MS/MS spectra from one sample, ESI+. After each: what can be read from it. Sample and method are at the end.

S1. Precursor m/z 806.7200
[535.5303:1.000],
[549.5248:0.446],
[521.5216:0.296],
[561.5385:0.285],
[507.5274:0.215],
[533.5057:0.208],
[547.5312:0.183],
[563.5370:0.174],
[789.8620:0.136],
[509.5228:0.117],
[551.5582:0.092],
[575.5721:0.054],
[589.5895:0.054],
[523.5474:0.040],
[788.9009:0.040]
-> Best ion formula, uncertain: C50H96NO6+. It comes off at 69.4 min.
Peak assignments: 549.5248 C36H69O3+; 563.5370 C37H71O3+; 589.5895 C40H77O2+

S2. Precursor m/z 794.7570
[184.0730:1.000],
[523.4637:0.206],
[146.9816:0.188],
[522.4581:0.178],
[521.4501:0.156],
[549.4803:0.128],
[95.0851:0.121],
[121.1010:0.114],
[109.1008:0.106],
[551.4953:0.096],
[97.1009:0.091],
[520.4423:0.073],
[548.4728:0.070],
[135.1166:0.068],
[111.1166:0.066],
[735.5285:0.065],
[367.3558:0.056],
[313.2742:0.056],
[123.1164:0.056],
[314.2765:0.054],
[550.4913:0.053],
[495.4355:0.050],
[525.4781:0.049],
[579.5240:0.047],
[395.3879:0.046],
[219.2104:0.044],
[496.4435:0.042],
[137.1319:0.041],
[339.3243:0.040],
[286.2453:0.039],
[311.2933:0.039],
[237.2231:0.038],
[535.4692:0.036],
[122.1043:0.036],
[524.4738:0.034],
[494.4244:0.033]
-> By mass alone: 135.1166 C10H15+, 123.1164 C9H15+, 121.1010 C9H13+, 111.1166 C8H15+, 109.1008 C8H13+, 97.1009 C7H13+, 95.0851 C7H11+. It comes off at 69.1 min.

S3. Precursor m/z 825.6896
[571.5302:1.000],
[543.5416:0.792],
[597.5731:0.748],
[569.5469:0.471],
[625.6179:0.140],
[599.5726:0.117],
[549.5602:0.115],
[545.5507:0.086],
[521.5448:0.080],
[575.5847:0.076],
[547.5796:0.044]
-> Best ion formula, uncertain: C51H94NaO6+. This scan alone may not settle the call. It comes off at 69.8 min.

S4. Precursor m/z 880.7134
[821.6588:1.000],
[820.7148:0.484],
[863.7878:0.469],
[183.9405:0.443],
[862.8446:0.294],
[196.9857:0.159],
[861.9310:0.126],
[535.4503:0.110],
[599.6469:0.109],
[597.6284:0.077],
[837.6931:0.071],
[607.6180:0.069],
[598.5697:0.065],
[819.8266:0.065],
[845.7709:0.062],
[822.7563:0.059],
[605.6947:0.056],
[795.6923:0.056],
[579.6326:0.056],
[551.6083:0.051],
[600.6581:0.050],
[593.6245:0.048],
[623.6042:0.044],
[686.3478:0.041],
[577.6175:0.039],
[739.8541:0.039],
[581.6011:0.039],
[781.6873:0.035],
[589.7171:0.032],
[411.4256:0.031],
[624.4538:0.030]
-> Best ion formula, uncertain: C52H99NO7P+. This scan alone may not settle the call. It comes off at 69.3 min.

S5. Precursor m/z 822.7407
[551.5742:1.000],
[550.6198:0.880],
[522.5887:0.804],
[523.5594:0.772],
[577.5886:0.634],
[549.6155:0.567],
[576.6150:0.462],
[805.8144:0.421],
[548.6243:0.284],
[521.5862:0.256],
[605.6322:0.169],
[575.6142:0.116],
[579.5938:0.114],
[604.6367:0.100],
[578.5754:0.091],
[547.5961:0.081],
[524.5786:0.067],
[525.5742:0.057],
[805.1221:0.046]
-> Best ion formula, uncertain: C51H98NO6+. What was isolated is the M+2 isotope of that ion. It comes off at 69.7 min.

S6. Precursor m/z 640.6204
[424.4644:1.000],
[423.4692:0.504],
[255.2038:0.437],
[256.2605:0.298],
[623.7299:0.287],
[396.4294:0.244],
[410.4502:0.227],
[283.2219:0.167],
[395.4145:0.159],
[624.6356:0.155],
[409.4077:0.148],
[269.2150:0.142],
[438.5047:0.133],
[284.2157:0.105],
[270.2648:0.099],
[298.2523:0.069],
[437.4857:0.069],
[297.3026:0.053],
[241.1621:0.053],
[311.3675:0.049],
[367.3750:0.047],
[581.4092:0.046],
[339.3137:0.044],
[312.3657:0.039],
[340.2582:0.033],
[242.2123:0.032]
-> Best ion formula, uncertain: C40H82NO4+. It comes off at 69.1 min.

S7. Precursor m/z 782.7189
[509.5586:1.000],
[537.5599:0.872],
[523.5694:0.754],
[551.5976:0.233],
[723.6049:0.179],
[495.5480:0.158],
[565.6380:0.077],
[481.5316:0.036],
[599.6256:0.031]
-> Best ion formula, uncertain: C48H96NO6+. It comes off at 70.0 min.
Peak assignments: 495.5480 C34H71O+; 537.5599 C36H73O2+

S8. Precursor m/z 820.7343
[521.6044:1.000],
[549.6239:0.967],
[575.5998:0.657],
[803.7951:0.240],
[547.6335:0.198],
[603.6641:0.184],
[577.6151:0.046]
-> Best ion formula, uncertain: C51H98NO6+. It comes off at 69.6 min.

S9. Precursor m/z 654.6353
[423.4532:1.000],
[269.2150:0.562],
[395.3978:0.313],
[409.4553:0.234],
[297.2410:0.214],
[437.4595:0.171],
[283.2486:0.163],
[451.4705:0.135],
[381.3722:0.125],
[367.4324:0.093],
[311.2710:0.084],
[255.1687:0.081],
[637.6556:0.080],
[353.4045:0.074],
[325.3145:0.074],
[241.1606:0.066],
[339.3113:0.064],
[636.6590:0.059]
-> Best ion formula, uncertain: C41H84NO4+. It comes off at 69.7 min.

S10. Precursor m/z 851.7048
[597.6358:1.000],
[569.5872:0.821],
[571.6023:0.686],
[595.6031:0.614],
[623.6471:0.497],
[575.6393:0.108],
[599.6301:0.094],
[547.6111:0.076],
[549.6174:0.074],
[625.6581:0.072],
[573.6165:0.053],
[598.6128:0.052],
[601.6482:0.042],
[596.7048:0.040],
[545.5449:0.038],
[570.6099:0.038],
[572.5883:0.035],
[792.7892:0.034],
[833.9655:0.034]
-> Best ion formula, uncertain: C53H96NaO6+. This scan alone may not settle the call. It comes off at 69.9 min.
Peak assignments: 569.5872 C37H77O3+; 595.6031 C39H79O3+

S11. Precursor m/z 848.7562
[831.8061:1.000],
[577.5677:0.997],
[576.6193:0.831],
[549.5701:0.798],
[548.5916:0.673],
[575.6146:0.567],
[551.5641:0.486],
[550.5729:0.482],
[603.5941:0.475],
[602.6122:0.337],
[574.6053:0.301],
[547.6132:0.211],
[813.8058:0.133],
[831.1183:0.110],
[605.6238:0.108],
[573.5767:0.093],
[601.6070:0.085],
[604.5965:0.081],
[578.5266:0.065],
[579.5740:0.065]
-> Best ion formula, uncertain: C53H100NO6+. What was isolated is the M+2 isotope of that ion. It comes off at 69.9 min.

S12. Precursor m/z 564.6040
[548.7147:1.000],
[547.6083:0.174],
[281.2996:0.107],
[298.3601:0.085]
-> Best ion formula, uncertain: C38H78NO+. This scan alone may not settle the call. It comes off at 69.3 min.

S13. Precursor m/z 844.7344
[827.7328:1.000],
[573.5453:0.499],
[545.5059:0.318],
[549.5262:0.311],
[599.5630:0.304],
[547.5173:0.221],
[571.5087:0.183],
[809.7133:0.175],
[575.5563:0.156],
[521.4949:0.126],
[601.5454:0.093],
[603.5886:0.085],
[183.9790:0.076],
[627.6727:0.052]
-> Ion formula C53H98NO6+; adduct and structure open. Class: Glycerolipids. This scan alone may not settle the call. It comes off at 69.2 min.
Peak assignments: 521.4949 C37H63N+•; 549.5262 C39H67N+•; 571.5087 C38H67O3+; 573.5453 C35H73O5+; 599.5630 C40H73NO2+•; 827.7328 C53H97NO5+•

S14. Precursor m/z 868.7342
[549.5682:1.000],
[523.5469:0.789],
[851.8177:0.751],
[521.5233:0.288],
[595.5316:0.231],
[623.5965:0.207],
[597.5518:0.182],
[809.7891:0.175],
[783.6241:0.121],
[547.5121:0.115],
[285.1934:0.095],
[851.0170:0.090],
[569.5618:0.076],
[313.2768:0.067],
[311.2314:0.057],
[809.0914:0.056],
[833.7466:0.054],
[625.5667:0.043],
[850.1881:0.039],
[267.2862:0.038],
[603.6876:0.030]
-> Best ion formula, uncertain: C55H98NO6+. It comes off at 69.2 min.

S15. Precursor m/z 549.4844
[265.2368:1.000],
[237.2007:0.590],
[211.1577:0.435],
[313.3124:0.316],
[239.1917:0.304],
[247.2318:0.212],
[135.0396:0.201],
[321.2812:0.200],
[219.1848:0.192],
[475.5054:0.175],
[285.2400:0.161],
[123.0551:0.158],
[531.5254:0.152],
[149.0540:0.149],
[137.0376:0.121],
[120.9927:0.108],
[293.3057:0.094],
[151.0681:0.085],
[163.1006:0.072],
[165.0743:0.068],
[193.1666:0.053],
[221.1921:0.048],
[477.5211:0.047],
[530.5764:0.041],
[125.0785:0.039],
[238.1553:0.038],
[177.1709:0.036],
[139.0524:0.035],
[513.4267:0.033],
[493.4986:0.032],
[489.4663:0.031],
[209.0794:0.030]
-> Ion formula C35H65O4+; adduct and structure open. This scan alone may not settle the call. It comes off at 69.7 min.

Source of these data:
Source: Homo sapiens
MS platform: LTQ Orbitrap Velos
Study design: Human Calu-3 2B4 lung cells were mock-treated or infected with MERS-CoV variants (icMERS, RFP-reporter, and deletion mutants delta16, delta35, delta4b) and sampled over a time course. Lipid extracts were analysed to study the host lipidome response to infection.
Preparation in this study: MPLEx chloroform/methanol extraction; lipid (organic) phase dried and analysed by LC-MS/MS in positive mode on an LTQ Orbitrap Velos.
Time: 7 hours
Treatment: MERS-CoV expressing RFP infection
Material: Calu-3 2B4 cells
Method: lipidomics, positive mode
Study: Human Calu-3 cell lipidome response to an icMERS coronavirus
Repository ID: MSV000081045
